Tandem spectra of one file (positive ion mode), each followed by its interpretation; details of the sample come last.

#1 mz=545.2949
**BIG PEAKS** 192.1028 [C11H14NO2+],213.1241 [C10H17N2O3+]
**MID-SIZE PEAKS** 114.1303,285.2042,293.1279 [C18H17N2O2+]
**SMALL PEAKS** 116.0713 [C5H10NO2+],173.1350,193.0984 [C10H13N2O2+],214.1311,255.0887 [C13H11N4O2+]
Result: C28H41N4O7+; most likely C28H40N4O7 as [M+H]+. No structure assigned. This scan alone may not settle the call. Estimated probability 0.88. RT = 212 s

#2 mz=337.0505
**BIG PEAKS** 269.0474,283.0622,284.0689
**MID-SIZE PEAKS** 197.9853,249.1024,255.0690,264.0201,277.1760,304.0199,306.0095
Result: Losses from the precursor: CH5N to 306.0095. RT = 210 s

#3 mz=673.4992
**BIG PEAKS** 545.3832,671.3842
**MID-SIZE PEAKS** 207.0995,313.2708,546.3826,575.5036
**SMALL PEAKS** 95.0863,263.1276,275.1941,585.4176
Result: Fragments with one fitting formula: 95.0863 C7H11+. RT = 554 s

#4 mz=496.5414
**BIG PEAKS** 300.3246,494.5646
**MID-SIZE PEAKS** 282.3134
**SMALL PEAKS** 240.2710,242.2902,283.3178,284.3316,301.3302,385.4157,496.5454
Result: Best ion formula, uncertain: C33H70NO+. This scan alone may not settle the call. RT = 636 s

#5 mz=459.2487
**BIG PEAKS** 339.2895 [C19H40NaO3+]
**MID-SIZE PEAKS** 120.9670,121.1040,340.2917,459.2517 [C21H41NaO7P+ (precursor)]
**SMALL PEAKS** 149.1323 [C11H17+],161.1330 [C12H17+],171.1175 [C13H15+],195.0019,223.1459
Result: A weak lead: LPA 18:1, C21H41O7P, [M+Na]+. Another ion of the same compound would help confirm this. Estimated probability 0.67. RT = 386 s

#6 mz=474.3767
**BIG PEAKS** 236.1495 [C10H22NO5+]
**SMALL PEAKS** 98.9867,119.0484 [C8H7O+],121.0663,124.1226,133.1056,144.1049,151.1104,162.1130 [C7H16NO3+],237.1527
Result: Best ion formula, uncertain: C26H52NO6+. Estimated probability 0.82. RT = 378 s

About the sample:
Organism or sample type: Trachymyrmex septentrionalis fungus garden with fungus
Instrument: maXis
Extract: dichloromethane-methanol 2:1
Strain: JKS1884
Material: fungus garden
Method: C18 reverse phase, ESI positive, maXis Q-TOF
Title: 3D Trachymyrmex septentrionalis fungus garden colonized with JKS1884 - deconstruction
